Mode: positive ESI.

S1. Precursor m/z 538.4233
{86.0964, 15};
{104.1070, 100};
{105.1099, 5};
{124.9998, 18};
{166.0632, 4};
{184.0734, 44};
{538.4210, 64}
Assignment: Likely formula C28H60NO6P ([M+H]+, ion C28H61NO6P+). Likely class: Glycerophospholipids. tR 16.5 min.
Peak assignments: 538.4210 C28H61NO6P+ precursor; 166.0632 C5H13NO3P+; 124.9998 C2H6O4P+; 104.1070 C5H14NO+; 86.0964 C5H12N+

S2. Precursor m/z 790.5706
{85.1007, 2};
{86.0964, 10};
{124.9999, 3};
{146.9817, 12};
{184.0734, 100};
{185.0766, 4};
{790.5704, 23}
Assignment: Ion formula probably C44H82NNaO7P+. tR 16.7 min.
Peak assignments: 790.5704 C44H82NNaO7P+ precursor; 146.9817 C2H5NaO4P+; 86.0964 C5H12N+

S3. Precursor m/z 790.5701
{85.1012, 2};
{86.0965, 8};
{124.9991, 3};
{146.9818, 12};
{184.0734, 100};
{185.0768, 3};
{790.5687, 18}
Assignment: Ion formula probably C44H82NNaO7P+. Likely class: Glycerophospholipids. tR 16.7 min.
Peak assignments: 790.5687 C44H82NNaO7P+ precursor; 146.9818 C2H5NaO4P+; 86.0965 C5H12N+

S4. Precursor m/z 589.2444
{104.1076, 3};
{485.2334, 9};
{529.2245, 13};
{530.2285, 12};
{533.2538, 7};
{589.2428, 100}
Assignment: Losses from the precursor: C2H4O2 to 529.2245. Small ions: 104.1076 C5H14NO+. Commonly read as 104.1076 (choline), though other structures fit. tR 16.5 min.

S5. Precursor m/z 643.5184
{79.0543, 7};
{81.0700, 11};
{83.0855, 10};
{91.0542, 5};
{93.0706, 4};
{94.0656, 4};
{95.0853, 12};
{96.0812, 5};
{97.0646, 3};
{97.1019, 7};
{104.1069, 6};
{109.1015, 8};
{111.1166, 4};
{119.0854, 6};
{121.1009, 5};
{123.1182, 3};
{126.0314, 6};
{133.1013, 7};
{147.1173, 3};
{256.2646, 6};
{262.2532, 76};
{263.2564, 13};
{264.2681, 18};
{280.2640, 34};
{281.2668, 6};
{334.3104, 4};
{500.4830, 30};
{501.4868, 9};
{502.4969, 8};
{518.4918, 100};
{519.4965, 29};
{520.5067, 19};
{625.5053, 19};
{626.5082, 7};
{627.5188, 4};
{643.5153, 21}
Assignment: [M+H]+ of C36H71N2O5P; a weak lead is CCCCCCCCCC=CCCC=CC(O)C(COP(=O)(O)CCN)NC(=O)CCCCCCCCCCCCCCC or something close to it. tR 16.7 min.
Peak assignments: 643.5153 C36H72N2O5P+ precursor; 625.5053 C36H70N2O4P+ (H2O lost); 520.5067 C34H66NO2+ (C2H6NO3P lost); 518.4918 C34H64NO2+ (C2H8NO3P lost); 502.4969 C34H64NO+ (C2H8NO4P lost); 500.4830 C34H62NO+ (C2H10NO4P lost); 334.3104 C22H40NO+; 280.2640 C18H34NO+; 264.2681 C18H34N+; 262.2532 C18H32N+; 133.1013 C10H13+; 126.0314 C2H9NO3P+; 121.1009 C9H13+; 119.0854 C9H11+; 111.1166 C8H15+; 109.1015 C8H13+; 104.1069 C5H14NO+; 97.1019 C7H13+; 96.0812 C6H10N+; 95.0853 C7H11+; 93.0706 C7H9+; 91.0542 C7H7+; 83.0855 C6H11+; 81.0700 C6H9+; 79.0543 C6H7+
Ranked candidates for C36H71N2O5P [M+H]+: CCCCCCCCCC=CCCC=CC(O)C(COP(=O)(O)CCN)NC(=O)CCCCCCCCCCCCCCC, p=0.65; other, p=0.35

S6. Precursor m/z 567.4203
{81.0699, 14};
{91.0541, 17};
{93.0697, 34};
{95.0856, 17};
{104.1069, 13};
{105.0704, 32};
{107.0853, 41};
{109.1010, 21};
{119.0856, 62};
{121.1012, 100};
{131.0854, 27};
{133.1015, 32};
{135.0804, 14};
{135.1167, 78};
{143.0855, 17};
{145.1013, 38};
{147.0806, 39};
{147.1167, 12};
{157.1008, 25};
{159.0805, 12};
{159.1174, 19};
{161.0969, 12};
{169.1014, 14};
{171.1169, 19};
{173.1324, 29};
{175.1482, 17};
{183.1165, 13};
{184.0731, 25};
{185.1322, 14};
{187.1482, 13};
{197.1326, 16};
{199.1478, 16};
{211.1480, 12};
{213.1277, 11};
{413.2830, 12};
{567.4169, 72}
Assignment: Ion formula probably C40H55O2+. Likely class: Prenol lipids. tR 17.0 min.
Peak assignments: 567.4169 C40H55O2+ precursor; 413.2830 C30H37O+ (C10H18O lost); 213.1277 C15H17O+; 211.1480 C16H19+; 199.1478 C15H19+; 197.1326 C15H17+; 187.1482 C14H19+; 185.1322 C14H17+; 183.1165 C14H15+; 175.1482 C13H19+; 173.1324 C13H17+; 171.1169 C13H15+; 169.1014 C13H13+; 161.0969 C11H13O+; 159.1174 C12H15+; 159.0805 C11H11O+; 157.1008 C12H13+; 147.1167 C11H15+; 147.0806 C10H11O+; 145.1013 C11H13+; 143.0855 C11H11+; 135.1167 C10H15+; 135.0804 C9H11O+; 133.1015 C10H13+; 131.0854 C10H11+; 121.1012 C9H13+; 119.0856 C9H11+; 109.1010 C8H13+; 107.0853 C8H11+; 105.0704 C8H9+; 95.0856 C7H11+; 93.0697 C7H9+; 91.0541 C7H7+; 81.0699 C6H9+
Ranked candidates for C40H54O2 [M+H]+: Eschscholtzxanthin, CC(C=CC=CC(C)=CC=CC(C)=CC=C1C(C)=CC(O)CC1(C)C)=CC=CC(C)=CC=C1C(C)=CC(O)CC1(C)C, p=0.21; CC(C=CC=C(C)C=CC1C(C)=CC=CC1(C)C)=CC=CC=C(C)C=CC=C(C)C(=O)CC1=C(C)CC(O)CC1(C)C (in silico), p=0.03; other, p=0.76

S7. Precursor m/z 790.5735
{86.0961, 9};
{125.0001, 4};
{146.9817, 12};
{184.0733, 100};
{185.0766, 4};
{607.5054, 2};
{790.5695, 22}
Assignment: Ion formula probably C44H82NNaO7P+. Likely class: Glycerophospholipids. tR 16.7 min.
Peak assignments: 790.5695 C44H82NNaO7P+ precursor; 146.9817 C2H5NaO4P+; 86.0961 C5H12N+

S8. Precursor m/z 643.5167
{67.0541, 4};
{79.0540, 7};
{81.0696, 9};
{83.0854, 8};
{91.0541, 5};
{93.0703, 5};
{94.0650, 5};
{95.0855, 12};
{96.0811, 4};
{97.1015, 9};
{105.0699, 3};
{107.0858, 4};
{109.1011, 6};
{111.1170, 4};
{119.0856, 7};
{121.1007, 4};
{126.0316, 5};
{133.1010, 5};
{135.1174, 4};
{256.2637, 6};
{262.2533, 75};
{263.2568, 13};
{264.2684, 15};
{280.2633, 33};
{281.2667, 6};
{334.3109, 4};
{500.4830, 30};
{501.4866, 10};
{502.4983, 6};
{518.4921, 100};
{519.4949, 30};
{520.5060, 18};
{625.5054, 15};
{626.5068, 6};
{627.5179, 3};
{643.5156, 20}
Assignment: [M+H]+ of C36H71N2O5P; a weak lead is CCCCCCCCCC=CCCC=CC(O)C(COP(=O)(O)CCN)NC(=O)CCCCCCCCCCCCCCC or something close to it. tR 16.9 min.
Peak assignments: 643.5156 C36H72N2O5P+ precursor; 625.5054 C36H70N2O4P+ (H2O lost); 518.4921 C34H64NO2+ (C2H8NO3P lost); 502.4983 C34H64NO+ (C2H8NO4P lost); 500.4830 C34H62NO+ (C2H10NO4P lost); 334.3109 C22H40NO+; 280.2633 C18H34NO+; 264.2684 C18H34N+; 262.2533 C18H32N+; 256.2637 C16H34NO+; 133.1010 C10H13+; 126.0316 C2H9NO3P+; 121.1007 C9H13+; 119.0856 C9H11+; 109.1011 C8H13+; 107.0858 C8H11+; 97.1015 C7H13+; 96.0811 C6H10N+; 95.0855 C7H11+; 94.0650 C6H8N+; 93.0703 C7H9+; 91.0541 C7H7+; 83.0854 C6H11+; 81.0696 C6H9+; 79.0540 C6H7+; 67.0541 C5H7+
Ranked candidates for C36H71N2O5P [M+H]+: CCCCCCCCCC=CCCC=CC(O)C(COP(=O)(O)CCN)NC(=O)CCCCCCCCCCCCCCC, p=0.64; other, p=0.36

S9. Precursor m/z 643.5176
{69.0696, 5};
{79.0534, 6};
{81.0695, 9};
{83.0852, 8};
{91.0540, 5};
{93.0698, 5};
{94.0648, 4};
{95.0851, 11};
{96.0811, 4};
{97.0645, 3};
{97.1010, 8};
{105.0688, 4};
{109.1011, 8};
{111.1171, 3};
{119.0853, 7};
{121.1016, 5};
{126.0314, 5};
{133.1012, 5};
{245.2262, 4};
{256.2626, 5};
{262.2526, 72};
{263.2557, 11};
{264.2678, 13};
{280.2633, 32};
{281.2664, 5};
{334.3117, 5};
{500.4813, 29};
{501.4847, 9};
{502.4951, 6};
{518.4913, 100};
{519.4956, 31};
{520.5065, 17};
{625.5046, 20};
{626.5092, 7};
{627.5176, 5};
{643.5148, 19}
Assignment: [M+H]+ of C36H71N2O5P; a weak lead is CCCCCCCCCC=CCCC=CC(O)C(COP(=O)(O)CCN)NC(=O)CCCCCCCCCCCCCCC or something close to it. tR 17.0 min.
Peak assignments: 643.5148 C36H72N2O5P+ precursor; 625.5046 C36H70N2O4P+ (H2O lost); 520.5065 C34H66NO2+ (C2H6NO3P lost); 518.4913 C34H64NO2+ (C2H8NO3P lost); 500.4813 C34H62NO+ (C2H10NO4P lost); 334.3117 C22H40NO+; 280.2633 C18H34NO+; 264.2678 C18H34N+; 262.2526 C18H32N+; 256.2626 C16H34NO+; 245.2262 C18H29+; 133.1012 C10H13+; 126.0314 C2H9NO3P+; 121.1016 C9H13+; 119.0853 C9H11+; 109.1011 C8H13+; 97.1010 C7H13+; 96.0811 C6H10N+; 95.0851 C7H11+; 93.0698 C7H9+; 91.0540 C7H7+; 83.0852 C6H11+; 81.0695 C6H9+; 79.0534 C6H7+; 69.0696 C5H9+
Ranked candidates for C36H71N2O5P [M+H]+: CCCCCCCCCC=CCCC=CC(O)C(COP(=O)(O)CCN)NC(=O)CCCCCCCCCCCCCCC, p=0.64; other, p=0.36

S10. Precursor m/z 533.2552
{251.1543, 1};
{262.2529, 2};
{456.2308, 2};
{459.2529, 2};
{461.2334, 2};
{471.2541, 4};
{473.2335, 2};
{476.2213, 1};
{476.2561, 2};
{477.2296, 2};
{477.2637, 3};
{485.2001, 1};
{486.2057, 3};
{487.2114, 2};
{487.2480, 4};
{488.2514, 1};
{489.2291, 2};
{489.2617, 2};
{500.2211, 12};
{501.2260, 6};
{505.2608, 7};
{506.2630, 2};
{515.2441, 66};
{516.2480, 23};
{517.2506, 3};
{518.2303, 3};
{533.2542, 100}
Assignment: Ion formula probably C33H33N4O3+. tR 16.8 min.
Peak assignments: 533.2542 C33H33N4O3+ precursor; 515.2441 C33H31N4O2+ (H2O lost); 505.2608 C32H33N4O2+ (CO lost); 500.2211 C32H28N4O2+•; 487.2480 C32H31N4O+ (CH2O2 lost); 471.2541 C32H31N4+ (CH2O3 lost)

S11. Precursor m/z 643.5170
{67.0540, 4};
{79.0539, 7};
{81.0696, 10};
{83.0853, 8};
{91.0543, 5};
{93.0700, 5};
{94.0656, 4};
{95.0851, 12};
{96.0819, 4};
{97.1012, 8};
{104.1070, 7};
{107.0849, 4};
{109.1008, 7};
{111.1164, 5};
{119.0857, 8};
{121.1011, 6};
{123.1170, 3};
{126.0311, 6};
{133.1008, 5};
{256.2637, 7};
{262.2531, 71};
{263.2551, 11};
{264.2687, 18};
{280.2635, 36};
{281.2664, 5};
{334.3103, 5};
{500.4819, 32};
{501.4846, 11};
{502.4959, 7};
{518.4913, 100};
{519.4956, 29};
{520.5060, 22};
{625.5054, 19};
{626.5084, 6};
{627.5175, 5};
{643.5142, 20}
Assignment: [M+H]+ of C36H71N2O5P; a weak lead is CCCCCCCCCC=CCCC=CC(O)C(COP(=O)(O)CCN)NC(=O)CCCCCCCCCCCCCCC or something close to it. tR 16.7 min.
Peak assignments: 643.5142 C36H72N2O5P+ precursor; 625.5054 C36H70N2O4P+ (H2O lost); 518.4913 C34H64NO2+ (C2H8NO3P lost); 500.4819 C34H62NO+ (C2H10NO4P lost); 334.3103 C22H40NO+; 280.2635 C18H34NO+; 264.2687 C18H34N+; 262.2531 C18H32N+; 256.2637 C16H34NO+; 133.1008 C10H13+; 126.0311 C2H9NO3P+; 121.1011 C9H13+; 119.0857 C9H11+; 111.1164 C8H15+; 109.1008 C8H13+; 104.1070 C5H14NO+; 97.1012 C7H13+; 95.0851 C7H11+; 94.0656 C6H8N+; 93.0700 C7H9+; 91.0543 C7H7+; 83.0853 C6H11+; 81.0696 C6H9+; 79.0539 C6H7+
Ranked candidates for C36H71N2O5P [M+H]+: CCCCCCCCCC=CCCC=CC(O)C(COP(=O)(O)CCN)NC(=O)CCCCCCCCCCCCCCC, p=0.65; other, p=0.35

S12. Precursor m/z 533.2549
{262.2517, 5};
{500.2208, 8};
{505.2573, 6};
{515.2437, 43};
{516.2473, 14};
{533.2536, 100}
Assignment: Likely formula C33H32N4O3 ([M+H]+, ion C33H33N4O3+). Likely class: Tetrapyrroles and derivatives. A better scan would help confirm this. tR 16.6 min.
Peak assignments: 533.2536 C33H33N4O3+ precursor; 515.2437 C33H31N4O2+ (H2O lost); 500.2208 C32H28N4O2+•

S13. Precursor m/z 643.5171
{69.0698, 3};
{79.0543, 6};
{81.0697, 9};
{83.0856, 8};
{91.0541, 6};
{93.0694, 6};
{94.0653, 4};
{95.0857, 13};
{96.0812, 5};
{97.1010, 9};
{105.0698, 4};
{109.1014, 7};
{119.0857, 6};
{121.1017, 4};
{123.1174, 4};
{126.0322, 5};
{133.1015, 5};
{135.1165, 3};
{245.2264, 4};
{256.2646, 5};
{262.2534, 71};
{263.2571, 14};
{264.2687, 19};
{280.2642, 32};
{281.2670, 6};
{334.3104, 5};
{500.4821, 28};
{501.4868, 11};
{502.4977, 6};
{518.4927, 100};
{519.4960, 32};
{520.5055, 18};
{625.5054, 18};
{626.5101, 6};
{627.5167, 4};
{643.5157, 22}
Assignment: Ion formula probably C36H72N2O5P+. tR 16.9 min.
Peak assignments: 643.5157 C36H72N2O5P+ precursor; 625.5054 C36H70N2O4P+ (H2O lost); 518.4927 C34H64NO2+ (C2H8NO3P lost); 502.4977 C34H64NO+ (C2H8NO4P lost); 500.4821 C34H62NO+ (C2H10NO4P lost); 334.3104 C22H40NO+; 280.2642 C18H34NO+; 264.2687 C18H34N+; 262.2534 C18H32N+; 133.1015 C10H13+; 126.0322 C2H9NO3P+; 119.0857 C9H11+; 109.1014 C8H13+; 97.1010 C7H13+; 96.0812 C6H10N+; 95.0857 C7H11+; 94.0653 C6H8N+; 93.0694 C7H9+; 91.0541 C7H7+; 83.0856 C6H11+; 81.0697 C6H9+; 79.0543 C6H7+
Ranked candidates for C36H71N2O5P [M+H]+: CCCCCCCCCC=CCCC=CC(O)C(COP(=O)(O)CCN)NC(=O)CCCCCCCCCCCCCCC, p=0.55; other, p=0.45

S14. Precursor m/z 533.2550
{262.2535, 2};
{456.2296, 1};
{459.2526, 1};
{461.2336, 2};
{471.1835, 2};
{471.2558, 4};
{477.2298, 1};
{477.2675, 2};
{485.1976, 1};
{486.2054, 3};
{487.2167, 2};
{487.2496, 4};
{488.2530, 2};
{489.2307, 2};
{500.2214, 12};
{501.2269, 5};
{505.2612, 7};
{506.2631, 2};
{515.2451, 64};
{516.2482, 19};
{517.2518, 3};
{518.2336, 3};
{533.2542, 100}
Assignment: Likely formula C33H32N4O3 ([M+H]+, ion C33H33N4O3+). Likely class: Tetrapyrroles and derivatives. tR 16.8 min.
Peak assignments: 533.2542 C33H33N4O3+ precursor; 515.2451 C33H31N4O2+ (H2O lost); 505.2612 C32H33N4O2+ (CO lost); 500.2214 C32H28N4O2+•; 487.2496 C32H31N4O+ (CH2O2 lost); 471.2558 C32H31N4+ (CH2O3 lost)

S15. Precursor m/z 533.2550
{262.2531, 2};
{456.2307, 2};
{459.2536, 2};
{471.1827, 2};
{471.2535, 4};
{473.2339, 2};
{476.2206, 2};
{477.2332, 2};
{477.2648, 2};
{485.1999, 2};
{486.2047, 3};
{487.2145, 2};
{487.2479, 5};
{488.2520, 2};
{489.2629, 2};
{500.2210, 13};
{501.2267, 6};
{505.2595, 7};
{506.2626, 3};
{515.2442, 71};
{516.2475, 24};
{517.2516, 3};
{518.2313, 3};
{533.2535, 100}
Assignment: Likely formula C33H32N4O3 ([M+H]+, ion C33H33N4O3+). Likely class: Tetrapyrroles and derivatives. tR 16.7 min.
Peak assignments: 533.2535 C33H33N4O3+ precursor; 515.2442 C33H31N4O2+ (H2O lost); 505.2595 C32H33N4O2+ (CO lost); 500.2210 C32H28N4O2+•; 487.2479 C32H31N4O+ (CH2O2 lost); 471.2535 C32H31N4+ (CH2O3 lost)

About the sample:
Organism or sample type: Orbicella faveolata
Mass spectrometer: impact II
Preparation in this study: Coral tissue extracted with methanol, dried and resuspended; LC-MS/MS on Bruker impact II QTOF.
Material: coral tissue extract
Setting: ECA
Time: Winter
Health: healthy (SCTLD absent)
Treatment: amoxicillin and epoxy
Study: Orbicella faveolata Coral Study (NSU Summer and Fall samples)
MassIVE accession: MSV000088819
